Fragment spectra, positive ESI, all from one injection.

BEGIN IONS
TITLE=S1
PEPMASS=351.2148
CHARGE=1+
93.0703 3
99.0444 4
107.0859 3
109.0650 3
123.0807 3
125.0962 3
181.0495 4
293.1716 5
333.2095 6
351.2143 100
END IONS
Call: C18H32NaO5+; most likely C18H32O5 as [M+Na]+. No structure assigned. A better scan would help confirm this. (p = 0.89). Observed at 3.0 min.
Peak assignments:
- m/z 351.2143 precursor
- m/z 293.1716 C15H26NaO4+ (loss of C3H6O)
- m/z 125.0962 C8H13O+
- m/z 123.0807 C8H11O+
- m/z 109.0650 C7H9O+
- m/z 107.0859 C8H11+
- m/z 99.0444 C5H7O2+
- m/z 93.0703 C7H9+
Candidates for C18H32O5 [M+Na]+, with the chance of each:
- 12-(5-ethyloxolan-2-yl)-7,12-dihydroxydodec-9-enoic acid, CCC1CCC(C(O)CC=CCC(O)CCCCCC(=O)O)O1: 11%
- CCC(O)C1CC(O)C(CC=CCCCCCCCC(=O)O)O1: 4%
- none of these: 85%

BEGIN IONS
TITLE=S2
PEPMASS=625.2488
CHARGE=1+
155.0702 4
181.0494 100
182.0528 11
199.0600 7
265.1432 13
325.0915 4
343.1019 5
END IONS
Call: [M+H]+ of C30H40O14; a weak lead is COc1cc(C(=O)OCC2OC(OC3CC4(C)COC(C)(C3)C4(O)C=CC(C)=CC(=O)O)C(O)C(O)C2O)cc(OC)c1O or something close to it. Likely class: Tannins. (p = 0.64). Observed at 3.0 min.
Peak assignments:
- m/z 343.1019 C15H19O9+
- m/z 265.1432 C15H21O4+
- m/z 199.0600 C9H11O5+
- m/z 181.0494 C9H9O4+
Candidates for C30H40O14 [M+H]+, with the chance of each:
- COc1cc(C(=O)OCC2OC(OC3CC4(C)COC(C)(C3)C4(O)C=CC(C)=CC(=O)O)C(O)C(O)C2O)cc(OC)c1O: 64%
- none of these: 36%

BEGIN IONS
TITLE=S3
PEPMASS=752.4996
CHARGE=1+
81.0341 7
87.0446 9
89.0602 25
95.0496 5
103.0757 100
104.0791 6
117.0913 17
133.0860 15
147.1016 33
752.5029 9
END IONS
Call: Best ion formula, uncertain: C34H74NO16+. A better scan would help confirm this. (p = 0.63). Observed at 3.5 min.
Peak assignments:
- m/z 752.5029 precursor
- m/z 147.1016 C7H15O3+
- m/z 117.0913 C6H13O2+
- m/z 103.0757 C5H11O2+
- m/z 95.0496 C6H7O+
- m/z 89.0602 C4H9O2+
- m/z 87.0446 C4H7O2+
- m/z 81.0341 C5H5O+
Candidates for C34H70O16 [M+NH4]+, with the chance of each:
- CCCOCCOCCOCCOCCOCCOCCOCCOCCOCCOCCOCCOCCOCCOCCOCCOC: 15%
- none of these: 85%

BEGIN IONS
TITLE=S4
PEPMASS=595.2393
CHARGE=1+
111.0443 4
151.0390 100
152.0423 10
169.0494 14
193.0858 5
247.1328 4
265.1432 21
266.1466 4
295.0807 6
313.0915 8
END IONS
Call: Best ion formula, uncertain: C29H39O13+. (p = 0.81). Observed at 3.0 min.
Peak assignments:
- m/z 313.0915 C14H17O8+
- m/z 295.0807 C14H15O7+
- m/z 265.1432 C15H21O4+
- m/z 247.1328 C15H19O3+
- m/z 193.0858 C11H13O3+
- m/z 169.0494 C8H9O4+
- m/z 151.0390 C8H7O3+
- m/z 111.0443 C6H7O2+

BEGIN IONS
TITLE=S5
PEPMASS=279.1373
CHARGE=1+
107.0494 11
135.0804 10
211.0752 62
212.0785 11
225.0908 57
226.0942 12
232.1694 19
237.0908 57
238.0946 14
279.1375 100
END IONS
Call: [M+H]+ of C19H18O2; a weak lead is Oc1ccc2cc1Oc1ccc(cc1)CCC=CC=CC2 or something close to it. (p = 0.51). Observed at 3.1 min.
Peak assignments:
- m/z 279.1375 precursor
- m/z 237.0908 C16H13O2+ (loss of C3H6)
- m/z 225.0908 C15H13O2+ (loss of C4H6)
- m/z 211.0752 C14H11O2+ (loss of C5H8)
- m/z 135.0804 C9H11O+
- m/z 107.0494 C7H7O+
Candidates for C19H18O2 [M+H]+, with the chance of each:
- Oc1ccc2cc1Oc1ccc(cc1)CCC=CC=CC2: 41%
- Oc1ccc2cc1-c1cc(ccc1O)CCC=CC=CC2: 3%
- none of these: 56%

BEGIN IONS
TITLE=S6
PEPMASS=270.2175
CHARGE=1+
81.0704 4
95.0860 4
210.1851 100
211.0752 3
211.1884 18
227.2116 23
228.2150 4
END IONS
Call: C14H28N3O2+; most likely C14H27N3O2 as [M+H]+. No structure assigned. (p = 0.89). Observed at 3.2 min.
Peak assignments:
- m/z 227.2116 C13H27N2O+ (loss of HNCO)
- m/z 210.1851 C13H24NO+ (loss of CH4N2O)
- m/z 95.0860 C7H11+

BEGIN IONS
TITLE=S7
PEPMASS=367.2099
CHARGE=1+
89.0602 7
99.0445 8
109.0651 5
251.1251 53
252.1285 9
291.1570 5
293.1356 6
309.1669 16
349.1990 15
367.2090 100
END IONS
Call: Reads as magnesium adduct ion (MgC16H36O5Cl+). (p = 0.67). Observed at 3.0 min.

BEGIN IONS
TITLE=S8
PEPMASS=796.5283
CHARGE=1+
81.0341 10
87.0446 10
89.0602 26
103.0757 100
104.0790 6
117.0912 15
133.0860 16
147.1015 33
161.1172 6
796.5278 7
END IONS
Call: Best ion formula, uncertain: C36H78NO17+. A better scan would help confirm this. (p = 0.62). Observed at 3.5 min.
Peak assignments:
- m/z 796.5278 precursor
- m/z 161.1172 C8H17O3+
- m/z 147.1015 C7H15O3+
- m/z 117.0912 C6H13O2+
- m/z 103.0757 C5H11O2+
- m/z 89.0602 C4H9O2+
- m/z 87.0446 C4H7O2+
- m/z 81.0341 C5H5O+

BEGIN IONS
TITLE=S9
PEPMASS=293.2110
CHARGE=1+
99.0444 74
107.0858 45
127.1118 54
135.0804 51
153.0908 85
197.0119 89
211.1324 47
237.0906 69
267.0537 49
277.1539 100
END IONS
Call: C18H29O3+; most likely C18H28O3 as [M+H]+. No structure assigned. (p = 0.92). Observed at 3.0 min.
Peak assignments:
- m/z 211.1324 C12H19O3+ (loss of C6H10)
- m/z 153.0908 C9H13O2+
- m/z 135.0804 C9H11O+
- m/z 127.1118 C8H15O+
- m/z 107.0858 C8H11+
- m/z 99.0444 C5H7O2+

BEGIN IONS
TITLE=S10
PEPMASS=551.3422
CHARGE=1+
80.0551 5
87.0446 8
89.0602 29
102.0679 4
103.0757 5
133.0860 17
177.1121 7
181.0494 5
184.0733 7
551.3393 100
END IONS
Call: Candidate ion formulas, none certain: C27H51O11+ (79% of fragment height). Top candidate: [M+H]+ of C27H50O11. If C27H51O11+: main product ions: 181.0494 C9H9O4+, 177.1121 C8H17O4+, 103.0757 C5H11O2+, 89.0602 C4H9O2+, 87.0446 C4H7O2+. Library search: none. Observed at 3.5 min.

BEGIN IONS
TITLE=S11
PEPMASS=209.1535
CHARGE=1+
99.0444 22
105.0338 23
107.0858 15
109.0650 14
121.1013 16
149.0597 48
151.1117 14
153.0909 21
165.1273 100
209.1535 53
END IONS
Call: C13H21O2+; most likely C13H20O2 as [M+H]+. No structure assigned. (p = 0.86). Observed at 3.2 min.
Peak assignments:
- m/z 209.1535 precursor
- m/z 165.1273 C11H17O+ (loss of C2H4O)
- m/z 153.0909 C9H13O2+ (loss of C4H8)
- m/z 151.1117 C10H15O+ (loss of C3H6O)
- m/z 121.1013 C9H13+ (loss of C4H8O2)
- m/z 109.0650 C7H9O+
- m/z 107.0858 C8H11+
- m/z 105.0338 C7H5O+
- m/z 99.0444 C5H7O2+

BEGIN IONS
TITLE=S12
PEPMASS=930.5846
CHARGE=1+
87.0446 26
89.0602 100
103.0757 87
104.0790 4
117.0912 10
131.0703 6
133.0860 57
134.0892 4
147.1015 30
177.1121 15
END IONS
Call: C41H88NO21+; most likely C41H84O21 as [M+NH4]+. No structure assigned. (p = 0.81). Observed at 3.1 min.
Peak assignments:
- m/z 177.1121 C8H17O4+
- m/z 147.1015 C7H15O3+
- m/z 131.0703 C6H11O3+
- m/z 117.0912 C6H13O2+
- m/z 103.0757 C5H11O2+
- m/z 89.0602 C4H9O2+
- m/z 87.0446 C4H7O2+
Candidates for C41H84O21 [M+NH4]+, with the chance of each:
- COCCOCCOCCOCCOCCOCCOCCOCCOCCOCCOCCOCCOCCOCCOCCOCCOCCOCCOCCOCCO: 49%
- none of these: 51%

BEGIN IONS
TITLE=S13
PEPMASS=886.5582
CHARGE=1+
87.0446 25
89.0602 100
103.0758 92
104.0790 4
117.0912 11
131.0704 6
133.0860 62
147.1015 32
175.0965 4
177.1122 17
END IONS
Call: C39H84NO20+; most likely C39H80O20 as [M+NH4]+. No structure assigned. Likely class: Organooxygen compounds. (p = 0.89). Observed at 3.0 min.
Peak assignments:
- m/z 177.1122 C8H17O4+
- m/z 175.0965 C8H15O4+
- m/z 147.1015 C7H15O3+
- m/z 131.0704 C6H11O3+
- m/z 117.0912 C6H13O2+
- m/z 103.0758 C5H11O2+
- m/z 89.0602 C4H9O2+
- m/z 87.0446 C4H7O2+
Candidates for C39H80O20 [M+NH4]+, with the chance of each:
- COCCOCCOCCOCCOCCOCCOCCOCCOCCOCCOCCOCCOCCOCCOCCOCCOCCOCCOCCO: 49%
- none of these: 51%

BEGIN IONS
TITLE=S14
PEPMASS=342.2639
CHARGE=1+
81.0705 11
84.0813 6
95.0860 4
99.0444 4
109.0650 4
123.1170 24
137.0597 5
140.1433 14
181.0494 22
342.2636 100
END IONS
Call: Best ion formula, uncertain: C19H36NO4+. (p = 0.58). Observed at 3.4 min.
Peak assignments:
- m/z 342.2636 precursor
- m/z 140.1433 C9H18N+
- m/z 137.0597 C8H9O2+
- m/z 123.1170 C9H15+
- m/z 109.0650 C7H9O+
- m/z 99.0444 C5H7O2+
- m/z 95.0860 C7H11+
- m/z 84.0813 C5H10N+
- m/z 81.0705 C6H9+

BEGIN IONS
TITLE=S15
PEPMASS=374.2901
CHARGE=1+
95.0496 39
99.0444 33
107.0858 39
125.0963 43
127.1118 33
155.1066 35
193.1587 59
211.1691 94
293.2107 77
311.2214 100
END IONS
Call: Best ion formula, uncertain: C20H40NO5+. A better scan would help confirm this. (p = 0.90). Observed at 3.4 min.
Peak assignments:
- m/z 311.2214 C18H31O4+ (loss of C2H9NO)
- m/z 293.2107 C18H29O3+ (loss of C2H11NO2)
- m/z 211.1691 C13H23O2+
- m/z 193.1587 C13H21O+
- m/z 155.1066 C9H15O2+
- m/z 127.1118 C8H15O+
- m/z 125.0963 C8H13O+
- m/z 107.0858 C8H11+
- m/z 99.0444 C5H7O2+
- m/z 95.0496 C6H7O+

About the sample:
Listed for the study as a whole: Homo sapiens, environmental samples
Mass spectrometer: Orbitrap (Q-Exactive)
Study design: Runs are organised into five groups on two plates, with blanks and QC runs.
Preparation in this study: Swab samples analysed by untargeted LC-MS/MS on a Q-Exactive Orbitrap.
Run details: material: swab
